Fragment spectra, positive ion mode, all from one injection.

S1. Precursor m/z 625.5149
>40%: 57.070 [C4H9+], 71.085 [C5H11+], 95.086 [C7H11+], 97.101 [C7H13+], 116.070 [C5H10NO2+], 180.174 [C12H22N+], 311.294 [C20H39O2+] | 10-40%: 55.054 [C4H7+], 64.927, 67.055, 69.069 [C5H9+], 70.065 [C4H8N+], 81.070 [C6H9+], 83.086 [C6H11+], 87.080 [C5H11O+], 100.075 [C5H10NO+], 107.084, 114.091 [C6H12NO+], 119.086 [C9H11+], 123.115, 125.095, 134.082 [C5H12NO3+], 198.188, 252.194, 253.177 [C10H25N2O5+], 253.197, 254.177 [C17H22N2+•], 270.203, 271.188, 312.299 | <10%: 85.101 [C6H13+], 86.096 [C5H12N+], 94.073, 109.099, 154.057, 196.028
Annotation: Ion formula probably C36H69N2O6+. This ion alone may not settle the call. (p = 0.77). Retention 9.3 min.

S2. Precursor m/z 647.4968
>40%: 311.294 [C20H39O2+], 312.297 | 10-40%: 55.055 [C4H7+], 57.070 [C4H9+], 67.054 [C5H7+], 71.086 [C5H11+], 81.070 [C6H9+], 83.085 [C6H11+], 95.085 [C7H11+] | <10%: 58.073, 79.054, 80.056, 85.100 [C6H13+], 96.088, 97.102 [C7H13+], 98.059, 111.080 [C7H11O+], 111.116, 115.051, 116.071 [C5H10NO2+], 121.100, 123.080 [C8H11O+], 138.127 [C9H16N+], 141.068, 163.149, 180.174 [C12H22N+], 181.179, 189.162, 208.169 [C13H22NO+], 266.173 [C13H25NNaO3+], 267.174, 270.209, 271.230, 283.171, 291.113, 335.193 [C16H28N2NaO4+]
Annotation: Likely formula C36H68N2O6 ([M+Na]+, ion C36H68N2NaO6+). A better scan would help confirm this. (p = 0.73). Retention 9.3 min.

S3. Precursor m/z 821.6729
>40%: 184.073 [C5H15NO4P+] | 10-40%: 86.096 [C5H12N+], 125.000 [C2H6O4P+] | <10%: 60.081, 104.107, 185.078
Annotation: Ion formula probably C45H94N2O8P+. (p = 0.79). Retention 9.3 min.

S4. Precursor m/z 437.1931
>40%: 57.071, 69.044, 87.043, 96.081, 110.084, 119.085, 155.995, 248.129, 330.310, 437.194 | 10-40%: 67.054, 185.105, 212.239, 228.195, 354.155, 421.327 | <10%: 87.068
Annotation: Ion formula probably C24H30NaO6+. A better scan would help confirm this. Some main peaks are unassigned, so the spectrum may be mixed. Retention 9.3 min.

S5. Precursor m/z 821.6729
>40%: 184.073 [C5H15NO4P+] | 10-40%: 185.077, 821.670 [C45H94N2O8P+ precursor] | <10%: 86.095
Annotation: Probably PC 37:0, C45H90NO8P, as [M+NH4]+. (p = 0.71). Retention 9.4 min.

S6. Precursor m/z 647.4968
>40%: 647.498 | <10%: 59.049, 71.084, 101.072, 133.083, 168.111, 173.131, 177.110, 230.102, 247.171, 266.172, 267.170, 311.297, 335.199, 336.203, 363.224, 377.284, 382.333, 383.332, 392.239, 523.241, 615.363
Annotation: Ion formula probably C36H68N2NaO6+. A better scan would help confirm this. Retention 9.4 min.

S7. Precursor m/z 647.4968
>40%: 266.173 [C13H25NNaO3+], 311.293 [C20H39O2+], 335.194 [C16H28N2NaO4+], 647.496 [C36H68N2NaO6+ precursor] | 10-40%: 267.176, 270.201, 312.295, 336.198, 382.331 [C23H44NO3+], 383.335 | <10%: 57.069, 81.068, 83.086 [C6H11+], 93.071, 97.100, 103.037, 189.126 [C13H17O+], 191.182, 219.160 [C11H23O4+], 221.148 [C9H21N2O4+], 286.240, 291.114, 313.245, 313.299, 314.301, 337.195, 341.248 [C23H33O2+], 341.278, 347.180, 348.225, 377.298, 394.265, 419.288 [C22H40N2NaO4+], 441.294, 583.517, 605.448
Annotation: Likely formula C36H68N2O6 ([M+Na]+, ion C36H68N2NaO6+). (p = 0.76). Retention 9.4 min.

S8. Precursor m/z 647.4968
>40%: 57.069 [C4H9+], 311.294 [C20H39O2+], 312.297 | 10-40%: 62.062, 67.054 [C5H7+], 73.028 [C3H5O2+], 81.069 [C6H9+], 87.043 [C4H7O2+], 97.102 [C7H13+], 101.095 [C6H13O+], 124.113 [C8H14N+], 156.174 [C10H22N+], 163.147, 180.174, 252.194 [C13H27NNaO2+], 266.177, 292.116 | <10%: 69.070 [C5H9+], 71.086, 95.086 [C7H11+], 97.065 [C6H9O+], 98.061, 113.042, 138.125 [C7H17NNa+], 158.105, 179.104, 241.213, 270.206 [C15H28NO3+], 313.298, 335.191, 336.199, 341.278, 596.359
Annotation: Likely formula C36H68N2O6 ([M+Na]+, ion C36H68N2NaO6+). A better scan would help confirm this. (p = 0.73). Retention 9.4 min.

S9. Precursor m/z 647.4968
>40%: 647.497 [C36H68N2NaO6+ precursor] | <10%: 55.055 [C4H7+], 81.071, 147.066 [C6H11O4+], 179.106 [C11H15O2+], 191.125, 302.134, 311.296 [C20H39O2+], 335.214, 336.194, 358.307 [C22H41NNaO+], 363.220, 378.320 [C20H44NO5+], 382.330, 399.240, 404.309, 579.432 [C31H60N2NaO6+]
Annotation: Likely formula C36H68N2O6 ([M+Na]+, ion C36H68N2NaO6+). A better scan would help confirm this. (p = 0.73). Retention 9.4 min.

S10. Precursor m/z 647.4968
>40%: 266.173 [C13H25NNaO3+], 311.294 [C20H39O2+], 312.298, 335.194 [C16H28N2NaO4+], 647.496 [C36H68N2NaO6+ precursor] | 10-40%: 67.053 [C5H7+], 80.054, 133.099, 270.210 [C18H26N2+•], 336.196, 376.282, 382.330, 383.340 [C24H44N2Na+], 476.408 | <10%: 57.069, 86.104, 93.000, 95.084, 111.078 [C5H12NaO+], 119.087, 125.097 [C8H13O+], 147.066, 179.154 [C11H19N2+], 209.172, 267.179, 268.181, 281.212 [C17H29O3+], 293.208, 326.334, 333.213, 341.243, 356.677, 377.285, 384.338, 545.078, 559.416
Annotation: Likely formula C36H68N2O6 ([M+Na]+, ion C36H68N2NaO6+). (p = 0.76). Retention 9.4 min.

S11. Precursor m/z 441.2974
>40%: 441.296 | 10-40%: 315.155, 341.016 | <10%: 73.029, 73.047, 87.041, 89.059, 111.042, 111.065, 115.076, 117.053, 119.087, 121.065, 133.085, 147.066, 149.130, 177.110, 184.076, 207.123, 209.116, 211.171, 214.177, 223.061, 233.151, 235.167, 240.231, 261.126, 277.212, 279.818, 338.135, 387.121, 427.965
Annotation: Ion formula probably C26H42NaO4+. Retention 9.4 min.

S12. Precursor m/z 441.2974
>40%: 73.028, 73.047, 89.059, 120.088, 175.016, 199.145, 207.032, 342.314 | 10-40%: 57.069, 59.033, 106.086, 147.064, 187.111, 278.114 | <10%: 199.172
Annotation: Ion formula probably C26H42NaO4+. A better scan would help confirm this. Retention 9.4 min.

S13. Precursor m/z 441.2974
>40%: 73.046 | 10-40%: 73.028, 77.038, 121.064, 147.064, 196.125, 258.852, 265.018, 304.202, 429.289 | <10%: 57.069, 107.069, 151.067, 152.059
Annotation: Ion formula probably C26H42NaO4+. A better scan would help confirm this. Some main peaks are unassigned, so the spectrum may be mixed. Retention 9.4 min.

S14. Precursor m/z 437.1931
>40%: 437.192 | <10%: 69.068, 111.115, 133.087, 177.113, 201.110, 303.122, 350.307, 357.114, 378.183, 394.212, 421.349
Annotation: Ion formula probably C24H30NaO6+. A better scan would help confirm this. Retention 9.4 min.

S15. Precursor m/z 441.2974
>40%: 441.297 [C26H42NaO4+ precursor] | 10-40%: 315.157 [C17H24NaO4+] | <10%: 57.069 [C4H9+], 89.060, 109.100 [C8H13+], 120.088, 123.119, 133.083, 209.117 [C12H17O3+], 277.208, 316.160, 331.054, 341.018, 369.315, 399.214, 425.051
Annotation: [M+Na]+ of C26H42O4; a weak lead is Diisononyl phthalate, CC(C)CCCCCCOC(=O)c1ccccc1C(=O)OCCCCCCC(C)C or something close to it. Class: Benzene and substituted derivatives. (p = 0.61). Retention 9.4 min.
Ranked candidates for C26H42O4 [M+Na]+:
  Diisononyl phthalate, CC(C)CCCCCCOC(=O)c1ccccc1C(=O)OCCCCCCC(C)C 0.44
  something else 0.56

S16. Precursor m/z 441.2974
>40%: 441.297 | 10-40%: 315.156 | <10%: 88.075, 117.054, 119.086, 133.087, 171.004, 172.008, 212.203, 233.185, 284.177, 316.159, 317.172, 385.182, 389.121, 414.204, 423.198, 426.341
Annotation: [M+Na]+ of C26H42O4; a weak lead is Diisononyl phthalate, CC(C)CCCCCCOC(=O)c1ccccc1C(=O)OCCCCCCC(C)C or something close to it. Retention 9.4 min.

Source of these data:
Organism: Tunicata
Acquired on: 6545 Q-TOF LC/MS
Preparation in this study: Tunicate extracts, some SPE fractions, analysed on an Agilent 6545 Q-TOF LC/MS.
Method: Agilent 6545 Q-TOF LC/MS
Material: tunicate
Study: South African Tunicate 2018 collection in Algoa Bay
